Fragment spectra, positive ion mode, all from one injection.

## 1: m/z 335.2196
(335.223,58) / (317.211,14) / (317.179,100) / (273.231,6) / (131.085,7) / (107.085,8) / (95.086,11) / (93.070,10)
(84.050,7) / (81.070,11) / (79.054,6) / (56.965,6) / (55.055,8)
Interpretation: Best ion formula, uncertain: C20H31O4+. This scan alone may not settle the call. Retention time: 4.9 min.

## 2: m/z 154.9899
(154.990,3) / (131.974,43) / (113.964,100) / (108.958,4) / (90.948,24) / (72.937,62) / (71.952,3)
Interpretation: Reads as inorganic or metal-containing ion. (p = 0.80). Retention time: 4.9 min.

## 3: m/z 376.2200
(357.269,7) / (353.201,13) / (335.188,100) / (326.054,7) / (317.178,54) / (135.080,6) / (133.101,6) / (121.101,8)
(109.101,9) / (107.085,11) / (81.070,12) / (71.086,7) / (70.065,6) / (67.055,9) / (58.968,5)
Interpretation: By mass alone: 107.085 C8H11+, 81.070 C6H9+, 67.055 C5H7+. Retention time: 4.8 min.

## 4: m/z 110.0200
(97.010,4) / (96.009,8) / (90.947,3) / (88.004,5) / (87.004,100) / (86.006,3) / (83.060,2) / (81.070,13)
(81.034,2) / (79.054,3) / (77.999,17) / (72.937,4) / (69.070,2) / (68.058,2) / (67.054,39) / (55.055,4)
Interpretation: No confident match or formula. Retention time: 4.9 min.

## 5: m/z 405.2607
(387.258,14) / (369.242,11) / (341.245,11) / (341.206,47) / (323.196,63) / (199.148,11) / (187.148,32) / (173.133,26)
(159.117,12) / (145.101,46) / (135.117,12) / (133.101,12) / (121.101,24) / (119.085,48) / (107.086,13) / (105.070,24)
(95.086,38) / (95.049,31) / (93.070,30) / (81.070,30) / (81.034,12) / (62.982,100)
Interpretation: Precursor loses CH2O2 + H2O to 341.245. C24H37O5+; most likely C24H36O5 as [M+H]+. No structure assigned. This scan alone may not settle the call. (p = 0.72). Retention time: 4.8 min.

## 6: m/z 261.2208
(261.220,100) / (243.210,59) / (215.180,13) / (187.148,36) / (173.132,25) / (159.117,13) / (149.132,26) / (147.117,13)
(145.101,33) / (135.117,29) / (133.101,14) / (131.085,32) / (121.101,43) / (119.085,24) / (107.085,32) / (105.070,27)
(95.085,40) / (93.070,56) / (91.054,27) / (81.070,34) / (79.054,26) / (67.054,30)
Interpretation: Precursor loses H2O to 243.210, C2H6O to 215.180. A weak lead: FA 18:3, C18H30O2, [M+H-H2O]+. (p = 0.53). Retention time: 4.9 min.

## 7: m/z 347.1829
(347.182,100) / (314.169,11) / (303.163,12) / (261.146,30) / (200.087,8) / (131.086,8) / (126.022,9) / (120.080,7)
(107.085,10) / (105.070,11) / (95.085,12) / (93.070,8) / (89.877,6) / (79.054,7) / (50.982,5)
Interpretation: By mass alone: 107.085 C8H11+, 105.070 C8H9+, 95.085 C7H11+. Retention time: 4.9 min.

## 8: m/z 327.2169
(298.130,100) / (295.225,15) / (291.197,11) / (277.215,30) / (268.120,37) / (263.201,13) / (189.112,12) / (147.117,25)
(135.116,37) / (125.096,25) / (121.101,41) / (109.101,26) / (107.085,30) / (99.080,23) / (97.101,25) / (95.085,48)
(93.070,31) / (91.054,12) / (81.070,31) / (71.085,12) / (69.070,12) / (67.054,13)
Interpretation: Precursor loses 2 H2O to 291.197, CH2O2 + H2O to 263.201. Best ion formula, uncertain: C18H31O5+. This scan alone may not settle the call. (p = 0.71). Retention time: 4.8 min.

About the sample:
Sample origin: Mus musculus
Acquired on: Q Exactive
Material: stool
Latitude and longitude as deposited: 42.06 N, 87.67 W
Time: necropsy
Extract: methanol-water (1:1)
Method: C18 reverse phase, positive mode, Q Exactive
Strain: C57BL/6N
Sleep: sleep deprivation
Treatment: MV
Dataset: ONR Primary - Stool
MassIVE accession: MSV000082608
